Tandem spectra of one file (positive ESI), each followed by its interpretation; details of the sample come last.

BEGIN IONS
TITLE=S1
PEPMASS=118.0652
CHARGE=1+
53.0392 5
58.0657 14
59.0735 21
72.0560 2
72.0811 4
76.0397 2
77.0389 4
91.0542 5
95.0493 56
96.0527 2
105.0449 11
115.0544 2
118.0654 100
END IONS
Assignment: The ion is C8H8N+. Retention time: 4.8 min.

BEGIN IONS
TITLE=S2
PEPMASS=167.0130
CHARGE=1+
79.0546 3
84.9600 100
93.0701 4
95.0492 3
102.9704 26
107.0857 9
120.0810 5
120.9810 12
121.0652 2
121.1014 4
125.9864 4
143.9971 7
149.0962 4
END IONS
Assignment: Likely inorganic or metal-containing ion. Retention time: 4.9 min.

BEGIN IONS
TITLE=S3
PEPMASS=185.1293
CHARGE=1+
81.0701 2
83.0858 9 C6H11+
84.9599 12
98.0602 6 C5H8NO+ (C4H9NO lost)
100.0758 7 C5H10NO+ (C4H7NO lost)
102.9704 3
107.0857 3
109.0286 3
109.0650 7 C7H9O+ (C2H8N2O lost)
125.1075 25 C7H13N2+ (C2H4O2 lost)
126.0915 100 C7H12NO+ (C2H5NO lost)
143.1181 13 C7H15N2O+ (C2H2O lost)
143.9969 3
185.1288 20 C9H17N2O2+ (precursor)
END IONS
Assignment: Likely formula C9H16N2O2 ([M+H]+, ion C9H17N2O2+). Retention time: 4.4 min.
Chance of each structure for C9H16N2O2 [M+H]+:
- N-[3-(2-oxopyrrolidin-1-yl)propyl]acetamide, CC(=O)NCCCN1CCCC1=O, p=0.42
- something else, p=0.58

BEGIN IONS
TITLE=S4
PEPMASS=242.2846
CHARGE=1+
57.0705 42 C4H9+
67.0548 3
69.0704 5 C5H9+
71.0860 32 C5H11+
81.0702 5
85.1014 19 C6H13+
95.0857 4
130.0503 10
147.1168 4
161.0961 5
165.1277 4
189.0906 3
193.1230 7
242.2846 100 C16H36N+ (precursor)
END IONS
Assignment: The ion is C16H36N+. This scan alone may not settle the call. Retention time: 4.6 min.

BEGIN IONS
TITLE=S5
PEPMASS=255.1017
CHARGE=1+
81.0702 7 C6H9+
95.0857 6
105.0337 59 C7H5O+ benzoyl
159.1173 4
165.0912 5
177.0548 10 C10H9O3+ from *C(=O)c1cccc(C(C)C(=O)O)c1
194.0729 6
194.1176 7
195.1017 6
209.0964 100 C15H13O+ (CH2O2 lost)
210.0996 7
222.1131 4
237.1486 5
255.1011 13 C16H15O3+ (precursor)
END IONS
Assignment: [M+H]+ of C16H14O3, probably Ketoprofen, CC(C(=O)O)c1cccc(C(=O)c2ccccc2)c1. Likely class: Benzene and substituted derivatives. Retention time: 4.4 min.
Chance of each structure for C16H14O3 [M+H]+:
- Ketoprofen, CC(C(=O)O)c1cccc(C(=O)c2ccccc2)c1, p=0.71
- something else, p=0.29

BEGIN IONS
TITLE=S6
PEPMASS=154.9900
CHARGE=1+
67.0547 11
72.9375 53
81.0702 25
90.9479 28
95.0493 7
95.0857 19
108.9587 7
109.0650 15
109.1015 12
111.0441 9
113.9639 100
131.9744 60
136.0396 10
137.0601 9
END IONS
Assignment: Reads as iron adduct ion (FeC4H7N2O+). Retention time: 4.9 min.

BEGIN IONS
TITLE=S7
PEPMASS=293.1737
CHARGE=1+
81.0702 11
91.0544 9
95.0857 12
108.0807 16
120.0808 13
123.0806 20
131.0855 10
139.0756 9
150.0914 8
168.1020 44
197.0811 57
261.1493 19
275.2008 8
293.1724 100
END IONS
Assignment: Fragments with one fitting formula: 131.0855 C10H11+, 123.0806 C8H11O+, 120.0808 C8H10N+, 108.0807 C7H10N+, 95.0857 C7H11+, 91.0544 C7H7+, 81.0702 C6H9+. Ranked ion formulas (unconfirmed): C12H26ClN4O2+ (score 0.10, explains 83%). Retention time: 4.7 min.

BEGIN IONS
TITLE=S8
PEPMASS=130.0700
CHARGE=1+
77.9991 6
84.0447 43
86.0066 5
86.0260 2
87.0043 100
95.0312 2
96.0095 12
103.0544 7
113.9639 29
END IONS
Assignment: Unknown. Retention time: 4.7 min.

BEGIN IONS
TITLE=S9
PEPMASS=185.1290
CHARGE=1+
83.0858 9 C6H11+
84.9599 11
98.0602 6 C5H8NO+ (C4H9NO lost)
100.0758 6 C5H10NO+ (C4H7NO lost)
102.9705 3
107.0857 3
109.0286 3
109.0650 6 C7H9O+ (C2H8N2O lost)
125.1075 25 C7H13N2+ (C2H4O2 lost)
126.0915 100 C7H12NO+ (C2H5NO lost)
127.0948 2
143.1181 12 C7H15N2O+ (C2H2O lost)
162.0076 2
185.1288 20 C9H17N2O2+ (precursor)
END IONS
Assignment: Likely formula C9H16N2O2 ([M+H]+, ion C9H17N2O2+). Retention time: 4.7 min.
Chance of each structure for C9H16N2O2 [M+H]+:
- N-[3-(2-oxopyrrolidin-1-yl)propyl]acetamide, CC(=O)NCCCN1CCCC1=O, p=0.35
- something else, p=0.65

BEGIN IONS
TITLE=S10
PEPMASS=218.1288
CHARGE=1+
56.0501 100 C3H6N+
58.0657 4 C3H8N+
70.0655 3
86.0966 3
91.0544 8 C7H7+
97.0761 18 C5H9N2+
99.0919 6 C5H11N2+
125.0710 6 C6H9N2O+ (C6H7N lost)
141.0702 4
159.0920 5 C10H11N2+ (C2H5NO lost)
159.1171 3
172.9546 4
187.0869 6 C11H11N2O+ (CH5N lost)
218.1291 17 C12H16N3O+ (precursor)
END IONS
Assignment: [M+H]+ of C12H15N3O, probably Noramidopyrine, CNc1c(C)n(C)n(-c2ccccc2)c1=O. Retention time: 4.3 min.
Chance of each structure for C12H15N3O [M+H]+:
- Noramidopyrine, CNc1c(C)n(C)n(-c2ccccc2)c1=O, p=0.90
- something else, p=0.10

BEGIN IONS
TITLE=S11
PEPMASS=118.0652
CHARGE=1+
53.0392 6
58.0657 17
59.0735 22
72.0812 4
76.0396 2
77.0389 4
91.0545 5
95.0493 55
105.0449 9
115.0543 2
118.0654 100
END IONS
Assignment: The ion is C8H8N+. Retention time: 4.6 min.

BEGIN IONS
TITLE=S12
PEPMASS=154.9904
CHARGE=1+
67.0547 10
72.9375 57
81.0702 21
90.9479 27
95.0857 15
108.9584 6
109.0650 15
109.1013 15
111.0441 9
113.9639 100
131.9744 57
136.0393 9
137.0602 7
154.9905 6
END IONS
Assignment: Likely inorganic or metal-containing ion. Retention time: 4.7 min.

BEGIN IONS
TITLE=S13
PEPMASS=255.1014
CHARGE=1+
81.0702 5 C6H9+
93.0702 4 C7H9+
95.0857 5
105.0337 67 C7H5O+ benzoyl
121.1015 5
149.1331 5
159.1174 4
177.0548 10 C10H9O3+ from *C(=O)c1cccc(C(C)C(=O)O)c1
194.0725 5
195.1017 11
209.0964 100 C15H13O+ (CH2O2 lost)
210.0997 7
212.1258 6
255.1009 14 C16H15O3+ (precursor)
END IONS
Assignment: [M+H]+ of C16H14O3, probably Ketoprofen, CC(C(=O)O)c1cccc(C(=O)c2ccccc2)c1. Likely class: Benzene and substituted derivatives. Retention time: 4.6 min.
Chance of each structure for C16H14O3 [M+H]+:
- Ketoprofen, CC(C(=O)O)c1cccc(C(=O)c2ccccc2)c1, p=0.72
- something else, p=0.28

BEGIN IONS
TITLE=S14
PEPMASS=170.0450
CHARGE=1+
81.0702 4
84.0447 5 C4H6NO+ (C3H2O3 lost)
88.9528 3
94.0289 4
95.0129 100 C5H3O2+ (C2H5NO2 lost)
95.0857 3
96.0684 7
105.0336 6
109.0762 9
123.0806 4
124.0396 43 C6H6NO2+ (CH2O2 lost)
124.0869 3
126.1027 4
152.0344 4
END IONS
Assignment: Likely N-(2-furoyl)glycine, O=C(O)CNC(=O)c1ccco1 or a close isomer (C7H7NO4, [M+H]+). Retention time: 4.8 min.
Chance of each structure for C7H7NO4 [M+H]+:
- N-(2-furoyl)glycine, O=C(O)CNC(=O)c1ccco1, p=0.46
- something else, p=0.54

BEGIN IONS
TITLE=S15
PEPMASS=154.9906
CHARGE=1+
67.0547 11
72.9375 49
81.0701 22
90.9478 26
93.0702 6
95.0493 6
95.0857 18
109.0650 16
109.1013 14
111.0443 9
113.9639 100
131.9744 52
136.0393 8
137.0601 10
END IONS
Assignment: Likely inorganic or metal-containing ion. Retention time: 4.6 min.

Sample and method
Source: Homo sapiens
Instrument: Q Exactive
Preparation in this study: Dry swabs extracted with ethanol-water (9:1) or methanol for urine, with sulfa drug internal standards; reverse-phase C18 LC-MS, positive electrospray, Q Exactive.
Run details: extract: methanol; method: C18 positive ESI, Q Exactive; material: urine; clinical group: healthy
Project: Amerindians UrbanizationGradient
